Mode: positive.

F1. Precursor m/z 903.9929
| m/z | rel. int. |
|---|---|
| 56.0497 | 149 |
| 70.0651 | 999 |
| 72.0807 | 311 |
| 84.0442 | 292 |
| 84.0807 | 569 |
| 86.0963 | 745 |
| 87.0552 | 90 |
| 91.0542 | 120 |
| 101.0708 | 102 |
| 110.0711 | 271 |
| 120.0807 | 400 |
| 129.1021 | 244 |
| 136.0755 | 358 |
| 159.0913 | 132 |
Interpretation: By mass alone: 159.0913 C10H11N2+, 136.0755 C8H10NO+, 110.0711 C5H8N3+, 101.0708 C4H9N2O+, 91.0542 C7H7+, 87.0552 C3H7N2O+, 86.0963 C5H12N+, 84.0807 C5H10N+, 84.0442 C4H6NO+, 72.0807 C4H10N+, 70.0651 C4H8N+, 56.0497 C3H6N+. tR 5.5 min.

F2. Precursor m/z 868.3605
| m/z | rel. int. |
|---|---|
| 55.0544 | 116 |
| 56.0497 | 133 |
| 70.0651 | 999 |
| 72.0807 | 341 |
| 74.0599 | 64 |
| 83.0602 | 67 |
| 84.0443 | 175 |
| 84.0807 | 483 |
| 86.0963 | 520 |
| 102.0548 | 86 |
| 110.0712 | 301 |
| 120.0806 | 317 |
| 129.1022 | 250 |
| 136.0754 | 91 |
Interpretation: By mass alone: 136.0754 C8H10NO+, 110.0712 C5H8N3+, 102.0548 C4H8NO2+, 86.0963 C5H12N+, 84.0807 C5H10N+, 84.0443 C4H6NO+, 83.0602 C4H7N2+, 74.0599 C3H8NO+, 72.0807 C4H10N+, 70.0651 C4H8N+, 56.0497 C3H6N+, 55.0544 C4H7+. tR 5.5 min.

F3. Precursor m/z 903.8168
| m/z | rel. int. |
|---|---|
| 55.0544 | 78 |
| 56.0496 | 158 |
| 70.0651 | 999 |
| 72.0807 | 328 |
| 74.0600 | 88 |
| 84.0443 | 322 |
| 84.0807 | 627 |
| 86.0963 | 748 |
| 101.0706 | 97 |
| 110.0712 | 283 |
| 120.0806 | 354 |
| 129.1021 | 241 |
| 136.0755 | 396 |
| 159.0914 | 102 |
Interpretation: By mass alone: 159.0914 C10H11N2+, 136.0755 C8H10NO+, 110.0712 C5H8N3+, 101.0706 C4H9N2O+, 86.0963 C5H12N+, 84.0807 C5H10N+, 84.0443 C4H6NO+, 74.0600 C3H8NO+, 72.0807 C4H10N+, 70.0651 C4H8N+, 56.0496 C3H6N+, 55.0544 C4H7+. tR 5.5 min.

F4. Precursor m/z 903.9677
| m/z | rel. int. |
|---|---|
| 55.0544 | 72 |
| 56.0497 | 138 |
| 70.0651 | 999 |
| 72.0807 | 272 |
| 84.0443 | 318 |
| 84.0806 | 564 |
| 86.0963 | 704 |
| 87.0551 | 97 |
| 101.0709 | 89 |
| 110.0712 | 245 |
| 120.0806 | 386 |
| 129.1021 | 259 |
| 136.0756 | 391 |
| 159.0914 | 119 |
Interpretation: By mass alone: 159.0914 C10H11N2+, 136.0756 C8H10NO+, 110.0712 C5H8N3+, 101.0709 C4H9N2O+, 87.0551 C3H7N2O+, 86.0963 C5H12N+, 84.0806 C5H10N+, 84.0443 C4H6NO+, 72.0807 C4H10N+, 70.0651 C4H8N+, 56.0497 C3H6N+, 55.0544 C4H7+. tR 5.5 min.

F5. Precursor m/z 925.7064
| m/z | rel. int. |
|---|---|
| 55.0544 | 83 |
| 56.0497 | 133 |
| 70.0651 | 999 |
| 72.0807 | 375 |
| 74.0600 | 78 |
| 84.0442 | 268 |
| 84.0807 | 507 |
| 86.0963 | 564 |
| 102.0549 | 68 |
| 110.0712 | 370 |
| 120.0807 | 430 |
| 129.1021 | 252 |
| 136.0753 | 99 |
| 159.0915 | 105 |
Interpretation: By mass alone: 159.0915 C10H11N2+, 136.0753 C8H10NO+, 110.0712 C5H8N3+, 102.0549 C4H8NO2+, 86.0963 C5H12N+, 84.0807 C5H10N+, 84.0442 C4H6NO+, 74.0600 C3H8NO+, 72.0807 C4H10N+, 70.0651 C4H8N+, 56.0497 C3H6N+, 55.0544 C4H7+. tR 5.5 min.

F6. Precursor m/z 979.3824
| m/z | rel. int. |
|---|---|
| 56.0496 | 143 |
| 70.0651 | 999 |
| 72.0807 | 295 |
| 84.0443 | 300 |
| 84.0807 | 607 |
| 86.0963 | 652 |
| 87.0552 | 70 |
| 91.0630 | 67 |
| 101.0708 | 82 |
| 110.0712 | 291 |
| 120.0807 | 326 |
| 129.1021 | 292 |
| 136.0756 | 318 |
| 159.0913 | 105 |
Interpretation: By mass alone: 159.0913 C10H11N2+, 136.0756 C8H10NO+, 110.0712 C5H8N3+, 101.0708 C4H9N2O+, 87.0552 C3H7N2O+, 86.0963 C5H12N+, 84.0807 C5H10N+, 84.0443 C4H6NO+, 72.0807 C4H10N+, 70.0651 C4H8N+, 56.0496 C3H6N+. tR 5.5 min.

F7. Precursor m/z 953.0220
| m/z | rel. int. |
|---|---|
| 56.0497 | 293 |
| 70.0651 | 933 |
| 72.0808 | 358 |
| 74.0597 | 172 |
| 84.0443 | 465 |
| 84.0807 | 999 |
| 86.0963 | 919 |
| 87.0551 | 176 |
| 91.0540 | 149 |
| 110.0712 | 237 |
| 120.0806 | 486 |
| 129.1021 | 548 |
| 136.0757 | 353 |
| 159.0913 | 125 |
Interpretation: By mass alone: 159.0913 C10H11N2+, 136.0757 C8H10NO+, 110.0712 C5H8N3+, 91.0540 C7H7+, 87.0551 C3H7N2O+, 86.0963 C5H12N+, 84.0807 C5H10N+, 84.0443 C4H6NO+, 74.0597 C3H8NO+, 72.0808 C4H10N+, 70.0651 C4H8N+, 56.0497 C3H6N+. tR 5.5 min.

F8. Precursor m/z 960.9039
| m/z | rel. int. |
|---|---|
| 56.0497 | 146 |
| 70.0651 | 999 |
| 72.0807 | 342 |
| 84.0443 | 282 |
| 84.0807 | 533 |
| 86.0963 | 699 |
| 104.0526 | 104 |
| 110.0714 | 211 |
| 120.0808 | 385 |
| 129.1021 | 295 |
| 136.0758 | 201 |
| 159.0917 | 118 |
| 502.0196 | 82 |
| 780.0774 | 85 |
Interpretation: By mass alone: 159.0917 C10H11N2+, 136.0758 C8H10NO+, 110.0714 C5H8N3+, 86.0963 C5H12N+, 84.0807 C5H10N+, 84.0443 C4H6NO+, 72.0807 C4H10N+, 70.0651 C4H8N+, 56.0497 C3H6N+. tR 5.5 min.

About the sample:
Species: Mus musculus
Mass spectrometer: Q Exactive
Extract: 70% methanol
Material: liver
Genotype: wild type
Project: BAAT knockout mouse metabolome
Keywords: Mouse, bile acid, BAAT
